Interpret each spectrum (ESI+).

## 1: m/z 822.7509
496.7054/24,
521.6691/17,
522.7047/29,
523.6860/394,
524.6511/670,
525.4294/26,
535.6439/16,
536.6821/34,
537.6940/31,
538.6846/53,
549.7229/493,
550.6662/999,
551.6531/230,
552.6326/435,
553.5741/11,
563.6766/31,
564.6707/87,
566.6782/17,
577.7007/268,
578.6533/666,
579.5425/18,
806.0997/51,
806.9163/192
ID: Tentative composition C51H100NO6+. tR 4214 s.

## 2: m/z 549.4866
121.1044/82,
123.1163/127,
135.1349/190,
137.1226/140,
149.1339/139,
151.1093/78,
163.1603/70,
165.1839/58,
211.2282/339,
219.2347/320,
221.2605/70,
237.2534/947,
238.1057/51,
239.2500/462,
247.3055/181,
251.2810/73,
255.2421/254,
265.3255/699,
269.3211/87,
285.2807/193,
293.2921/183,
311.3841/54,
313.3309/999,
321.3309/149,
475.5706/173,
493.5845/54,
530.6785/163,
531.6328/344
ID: Composition C35H65O4+; not identified further. A better scan would help confirm this. tR 4224 s.

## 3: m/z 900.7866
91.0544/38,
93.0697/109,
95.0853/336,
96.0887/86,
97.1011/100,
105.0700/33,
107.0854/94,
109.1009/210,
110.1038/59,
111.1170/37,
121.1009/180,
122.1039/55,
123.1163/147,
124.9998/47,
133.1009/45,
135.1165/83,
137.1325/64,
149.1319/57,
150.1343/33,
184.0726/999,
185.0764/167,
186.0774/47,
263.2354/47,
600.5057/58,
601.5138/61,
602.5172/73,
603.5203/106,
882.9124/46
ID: Low-mass fragments fit 149.1319 C11H17+, 137.1325 C10H17+, 135.1165 C10H15+, 123.1163 C9H15+, 121.1009 C9H13+, 109.1009 C8H13+, 107.0854 C8H11+, 97.1011 C7H13+, 95.0853 C7H11+, 93.0697 C7H9+. tR 4195 s.

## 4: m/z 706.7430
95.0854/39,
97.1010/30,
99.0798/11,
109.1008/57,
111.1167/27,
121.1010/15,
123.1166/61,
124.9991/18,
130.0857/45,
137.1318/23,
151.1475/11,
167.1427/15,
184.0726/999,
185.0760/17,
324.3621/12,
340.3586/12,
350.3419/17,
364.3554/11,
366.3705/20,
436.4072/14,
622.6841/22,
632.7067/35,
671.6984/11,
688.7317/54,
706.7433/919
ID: Low-mass fragments fit 123.1166 C9H15+, 109.1008 C8H13+. tR 4159 s.

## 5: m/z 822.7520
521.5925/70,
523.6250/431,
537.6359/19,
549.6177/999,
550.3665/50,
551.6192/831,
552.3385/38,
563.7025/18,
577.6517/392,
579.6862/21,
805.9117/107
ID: Composition C51H100NO6+; not identified further. Class: Glycerolipids. A better scan would help confirm this. tR 4230 s.

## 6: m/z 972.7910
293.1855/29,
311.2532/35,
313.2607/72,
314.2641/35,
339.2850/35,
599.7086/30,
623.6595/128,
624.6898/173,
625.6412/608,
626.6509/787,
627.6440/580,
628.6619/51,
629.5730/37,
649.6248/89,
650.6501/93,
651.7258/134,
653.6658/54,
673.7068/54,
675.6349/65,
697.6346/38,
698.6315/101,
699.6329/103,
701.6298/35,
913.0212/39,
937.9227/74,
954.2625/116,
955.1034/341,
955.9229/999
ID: Tentative composition C63H106NO6+. A better scan would help confirm this. tR 4164 s.

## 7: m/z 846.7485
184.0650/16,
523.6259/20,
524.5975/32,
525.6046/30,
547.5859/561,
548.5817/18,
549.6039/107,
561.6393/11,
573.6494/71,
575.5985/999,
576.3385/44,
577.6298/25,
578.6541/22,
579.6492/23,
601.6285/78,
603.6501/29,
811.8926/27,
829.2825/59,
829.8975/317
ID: Composition C53H100NO6+; not identified further. Class: Glycerolipids. A better scan would help confirm this. tR 4176 s.
Peaks:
- 601.6285 C42H81O+

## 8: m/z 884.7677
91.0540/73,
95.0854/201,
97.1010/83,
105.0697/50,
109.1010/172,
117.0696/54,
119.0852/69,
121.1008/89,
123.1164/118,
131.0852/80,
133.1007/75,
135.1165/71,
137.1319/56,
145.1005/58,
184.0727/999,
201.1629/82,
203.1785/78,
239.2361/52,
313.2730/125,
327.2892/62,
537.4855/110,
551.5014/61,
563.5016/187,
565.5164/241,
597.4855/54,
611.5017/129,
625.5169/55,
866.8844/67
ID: Low-mass fragments fit 145.1005 C11H13+, 137.1319 C10H17+, 135.1165 C10H15+, 133.1007 C10H13+, 131.0852 C10H11+, 123.1164 C9H15+, 121.1008 C9H13+, 119.0852 C9H11+, 117.0696 C9H9+, 109.1010 C8H13+, 105.0697 C8H9+, 97.1010 C7H13+, 95.0854 C7H11+, 91.0540 C7H7+. tR 4210 s.

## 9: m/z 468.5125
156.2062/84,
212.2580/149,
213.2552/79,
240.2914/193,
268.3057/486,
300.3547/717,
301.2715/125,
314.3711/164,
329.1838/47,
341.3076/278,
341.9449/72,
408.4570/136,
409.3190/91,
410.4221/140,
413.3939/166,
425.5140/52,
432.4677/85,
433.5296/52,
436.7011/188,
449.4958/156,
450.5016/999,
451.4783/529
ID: Tentative composition C31H66NO+. Some main peaks are unassigned, so the spectrum may be mixed. tR 4190 s.

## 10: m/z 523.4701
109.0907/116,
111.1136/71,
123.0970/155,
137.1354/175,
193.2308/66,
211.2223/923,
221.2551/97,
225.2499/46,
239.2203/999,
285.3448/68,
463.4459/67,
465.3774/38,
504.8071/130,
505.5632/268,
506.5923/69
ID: Composition C33H63O4+; not identified further. A better scan would help confirm this. tR 4222 s.

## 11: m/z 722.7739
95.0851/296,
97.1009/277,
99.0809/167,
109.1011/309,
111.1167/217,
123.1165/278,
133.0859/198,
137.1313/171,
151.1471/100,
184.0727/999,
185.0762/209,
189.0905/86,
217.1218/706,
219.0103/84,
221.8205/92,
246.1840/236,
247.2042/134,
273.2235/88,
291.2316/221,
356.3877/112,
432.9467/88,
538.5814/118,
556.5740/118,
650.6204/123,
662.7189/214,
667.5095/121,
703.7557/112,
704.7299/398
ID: Low-mass fragments fit 123.1165 C9H15+, 111.1167 C8H15+, 109.1011 C8H13+, 99.0809 C6H11O+, 97.1009 C7H13+, 95.0851 C7H11+. tR 4170 s.

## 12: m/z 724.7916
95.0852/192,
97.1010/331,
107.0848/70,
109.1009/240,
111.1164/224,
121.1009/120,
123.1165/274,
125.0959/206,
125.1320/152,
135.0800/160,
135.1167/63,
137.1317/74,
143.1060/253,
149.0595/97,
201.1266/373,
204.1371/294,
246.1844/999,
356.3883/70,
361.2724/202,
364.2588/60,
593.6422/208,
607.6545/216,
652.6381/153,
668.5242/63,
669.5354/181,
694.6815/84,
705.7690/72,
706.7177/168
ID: Low-mass fragments fit 137.1317 C10H17+, 135.1167 C10H15+, 125.1320 C9H17+, 123.1165 C9H15+, 121.1009 C9H13+, 111.1164 C8H15+, 109.1009 C8H13+, 107.0848 C8H11+, 97.1010 C7H13+, 95.0852 C7H11+. tR 4182 s.

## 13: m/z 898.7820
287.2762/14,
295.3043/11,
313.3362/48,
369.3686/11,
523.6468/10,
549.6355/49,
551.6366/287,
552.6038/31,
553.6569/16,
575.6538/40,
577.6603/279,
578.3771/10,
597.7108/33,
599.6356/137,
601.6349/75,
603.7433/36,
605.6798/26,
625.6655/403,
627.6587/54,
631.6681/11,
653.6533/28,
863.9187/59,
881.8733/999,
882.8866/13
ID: Tentative composition C57H104NO6+. A better scan would help confirm this. tR 4217 s.

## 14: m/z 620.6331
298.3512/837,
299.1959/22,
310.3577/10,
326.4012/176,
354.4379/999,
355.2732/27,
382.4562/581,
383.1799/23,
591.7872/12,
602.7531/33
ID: Composition C41H82NO2+; not identified further. A better scan would help confirm this. Some main peaks are unassigned, so the spectrum may be mixed. tR 4235 s.

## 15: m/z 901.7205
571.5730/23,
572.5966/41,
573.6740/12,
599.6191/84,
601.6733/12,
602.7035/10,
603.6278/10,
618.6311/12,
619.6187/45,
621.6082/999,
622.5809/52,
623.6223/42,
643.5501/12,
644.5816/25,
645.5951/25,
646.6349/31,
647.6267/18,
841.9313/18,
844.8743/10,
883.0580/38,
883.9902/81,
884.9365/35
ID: Composition C57H98NaO6+; not identified further. A better scan would help confirm this. tR 4163 s.

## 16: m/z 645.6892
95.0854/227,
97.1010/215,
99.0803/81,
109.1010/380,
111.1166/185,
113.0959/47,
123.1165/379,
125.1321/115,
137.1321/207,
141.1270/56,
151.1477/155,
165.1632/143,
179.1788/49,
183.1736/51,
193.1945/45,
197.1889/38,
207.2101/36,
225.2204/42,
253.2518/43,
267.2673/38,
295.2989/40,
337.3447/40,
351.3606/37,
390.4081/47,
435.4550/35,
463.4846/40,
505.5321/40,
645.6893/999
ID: Low-mass fragments fit 165.1632 C12H21+, 151.1477 C11H19+, 137.1321 C10H17+, 125.1321 C9H17+, 123.1165 C9H15+, 111.1166 C8H15+, 109.1010 C8H13+, 97.1010 C7H13+, 95.0854 C7H11+. Candidate ion formulas, none certain: C45H89O+, score 0.47. tR 4231 s.

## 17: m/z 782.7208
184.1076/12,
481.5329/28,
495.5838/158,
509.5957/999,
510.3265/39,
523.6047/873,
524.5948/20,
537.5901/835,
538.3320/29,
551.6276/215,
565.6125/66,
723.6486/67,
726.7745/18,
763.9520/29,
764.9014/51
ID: Tentative composition C48H96NO6+. tR 4188 s.

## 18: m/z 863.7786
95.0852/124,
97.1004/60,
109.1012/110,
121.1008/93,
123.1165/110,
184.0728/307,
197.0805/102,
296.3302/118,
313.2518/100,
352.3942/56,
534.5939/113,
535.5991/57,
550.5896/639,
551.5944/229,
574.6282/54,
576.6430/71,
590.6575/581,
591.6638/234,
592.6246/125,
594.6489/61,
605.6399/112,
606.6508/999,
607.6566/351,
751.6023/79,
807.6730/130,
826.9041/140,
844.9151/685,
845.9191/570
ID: Low-mass fragments fit 123.1165 C9H15+, 121.1008 C9H13+, 109.1012 C8H13+, 97.1004 C7H13+, 95.0852 C7H11+. tR 4228 s.

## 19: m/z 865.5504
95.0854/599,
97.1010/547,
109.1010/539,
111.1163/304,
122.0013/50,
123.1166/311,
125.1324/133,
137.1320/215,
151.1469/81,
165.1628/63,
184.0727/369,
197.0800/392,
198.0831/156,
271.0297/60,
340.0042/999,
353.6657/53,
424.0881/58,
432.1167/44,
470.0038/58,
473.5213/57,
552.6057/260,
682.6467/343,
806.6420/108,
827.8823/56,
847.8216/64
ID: Low-mass fragments fit 137.1320 C10H17+, 125.1324 C9H17+, 123.1166 C9H15+, 111.1163 C8H15+, 109.1010 C8H13+, 97.1010 C7H13+, 95.0854 C7H11+. tR 4174 s.

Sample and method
Species: Homo sapiens
Instrument: LTQ Orbitrap Velos
Treatment: icMERS-CoV infection
Material: primary lung fibroblasts
Time: 36 h
Method: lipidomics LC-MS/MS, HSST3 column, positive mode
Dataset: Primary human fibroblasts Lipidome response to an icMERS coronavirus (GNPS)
